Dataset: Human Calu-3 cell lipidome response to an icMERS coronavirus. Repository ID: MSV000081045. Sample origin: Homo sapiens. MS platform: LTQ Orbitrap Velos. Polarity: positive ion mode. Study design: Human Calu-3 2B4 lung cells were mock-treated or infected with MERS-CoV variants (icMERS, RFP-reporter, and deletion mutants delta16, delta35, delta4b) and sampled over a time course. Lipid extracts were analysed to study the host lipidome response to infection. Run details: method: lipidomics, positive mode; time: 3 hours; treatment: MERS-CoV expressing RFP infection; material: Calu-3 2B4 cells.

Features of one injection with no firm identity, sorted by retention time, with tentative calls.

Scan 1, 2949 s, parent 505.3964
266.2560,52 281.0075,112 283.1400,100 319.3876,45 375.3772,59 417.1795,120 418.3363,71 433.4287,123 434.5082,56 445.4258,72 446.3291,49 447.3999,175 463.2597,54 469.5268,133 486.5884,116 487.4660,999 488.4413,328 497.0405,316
Likely siloxane background ion. A better scan would help confirm this.

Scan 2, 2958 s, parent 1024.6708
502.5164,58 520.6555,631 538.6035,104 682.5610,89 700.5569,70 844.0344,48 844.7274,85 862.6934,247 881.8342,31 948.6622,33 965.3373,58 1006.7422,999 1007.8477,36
Best ion formula, uncertain: C52H98NO18+. A better scan would help confirm this. Some main peaks are unassigned, so the spectrum may be mixed.

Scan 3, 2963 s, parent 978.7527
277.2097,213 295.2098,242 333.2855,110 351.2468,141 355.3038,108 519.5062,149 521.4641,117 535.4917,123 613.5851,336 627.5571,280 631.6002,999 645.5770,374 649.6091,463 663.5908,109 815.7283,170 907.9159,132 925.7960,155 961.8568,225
Best ion formula, uncertain: C57H104NO11+. A better scan would help confirm this.
Peak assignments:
- m/z 295.2098 C14H31O6+
- m/z 627.5571 C41H73NO3+•
- m/z 631.6002 C42H79O3+
- m/z 649.6091 C42H81O4+
- m/z 663.5908 C42H79O5+

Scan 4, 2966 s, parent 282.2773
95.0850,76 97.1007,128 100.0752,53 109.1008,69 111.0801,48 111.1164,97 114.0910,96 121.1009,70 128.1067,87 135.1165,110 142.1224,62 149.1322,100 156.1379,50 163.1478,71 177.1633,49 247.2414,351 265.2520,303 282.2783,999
A weak lead: FA 18:1 amide, C18H35NO, [M+H]+.
Peak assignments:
- m/z 95.0850 C7H11+
- m/z 97.1007 C7H13+
- m/z 100.0752 C5H10NO+
- m/z 109.1008 C8H13+
- m/z 111.0801 C7H11O+
- m/z 111.1164 C8H15+
- m/z 114.0910 C6H12NO+
- m/z 121.1009 C9H13+
- m/z 128.1067 C7H14NO+
- m/z 135.1165 C10H15+
- m/z 142.1224 C8H16NO+
- m/z 149.1322 C11H17+
- m/z 156.1379 C9H18NO+
- m/z 247.2414 C18H31+
- m/z 265.2520 C18H33O+
- m/z 282.2783 C18H36NO+ precursor

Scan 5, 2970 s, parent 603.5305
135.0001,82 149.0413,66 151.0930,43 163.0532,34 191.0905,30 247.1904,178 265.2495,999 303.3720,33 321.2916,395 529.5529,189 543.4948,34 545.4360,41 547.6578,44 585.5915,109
Best ion formula, uncertain: C39H71O4+.

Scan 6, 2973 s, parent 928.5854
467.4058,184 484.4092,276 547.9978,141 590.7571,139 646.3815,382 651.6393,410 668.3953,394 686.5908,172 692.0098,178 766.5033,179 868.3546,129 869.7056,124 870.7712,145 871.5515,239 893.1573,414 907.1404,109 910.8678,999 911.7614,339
Best ion formula, uncertain: C49H87NO13P+.

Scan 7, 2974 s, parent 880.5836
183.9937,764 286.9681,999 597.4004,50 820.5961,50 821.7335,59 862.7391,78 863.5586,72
Best ion formula, uncertain: C45H87NO13P+. Another ion of the same compound would help confirm this.

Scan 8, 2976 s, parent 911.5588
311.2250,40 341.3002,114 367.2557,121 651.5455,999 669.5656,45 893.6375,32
A weak lead: PI 40:6, C49H83O13P, [M+H]+. A better scan would help confirm this.
Peak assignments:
- m/z 651.5455 C40H76O4P+
- m/z 669.5656 C40H77O7+

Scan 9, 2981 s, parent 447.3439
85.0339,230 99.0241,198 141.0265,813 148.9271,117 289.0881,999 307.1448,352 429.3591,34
Best ion formula, uncertain: C28H47O4+. A better scan would help confirm this. Some main peaks are unassigned, so the spectrum may be mixed.

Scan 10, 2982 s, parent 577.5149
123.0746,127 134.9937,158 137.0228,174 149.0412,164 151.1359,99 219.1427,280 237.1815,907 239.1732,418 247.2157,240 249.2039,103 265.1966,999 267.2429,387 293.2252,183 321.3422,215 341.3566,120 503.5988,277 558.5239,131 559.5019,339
Best ion formula, uncertain: C37H69O4+.

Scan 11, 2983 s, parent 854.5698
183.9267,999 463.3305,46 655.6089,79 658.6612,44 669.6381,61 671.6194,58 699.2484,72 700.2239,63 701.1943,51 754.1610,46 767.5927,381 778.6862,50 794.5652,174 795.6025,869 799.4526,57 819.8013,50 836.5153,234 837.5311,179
Best ion formula, uncertain: C43H85NO13P+. Another ion of the same compound would help confirm this.

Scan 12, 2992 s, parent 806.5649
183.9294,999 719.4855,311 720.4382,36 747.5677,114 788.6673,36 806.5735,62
Best ion formula, uncertain: C46H81NO8P+. A better scan would help confirm this. Some main peaks are unassigned, so the spectrum may be mixed.

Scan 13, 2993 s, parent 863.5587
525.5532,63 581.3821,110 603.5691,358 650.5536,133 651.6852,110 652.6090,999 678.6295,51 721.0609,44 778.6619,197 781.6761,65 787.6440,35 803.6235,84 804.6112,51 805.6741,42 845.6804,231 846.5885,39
Best ion formula, uncertain: C45H84O13P+. Another ion of the same compound would help confirm this. Some main peaks are unassigned, so the spectrum may be mixed.

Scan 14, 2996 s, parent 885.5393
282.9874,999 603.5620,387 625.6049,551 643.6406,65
Composition C45H83NaO13P+; not identified further. A better scan would help confirm this.

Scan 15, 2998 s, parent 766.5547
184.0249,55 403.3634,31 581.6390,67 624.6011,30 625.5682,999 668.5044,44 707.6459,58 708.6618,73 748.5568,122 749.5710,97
Best ion formula, uncertain: C40H81NO10P+.
Peak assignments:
- m/z 625.5682 C39H78O3P+
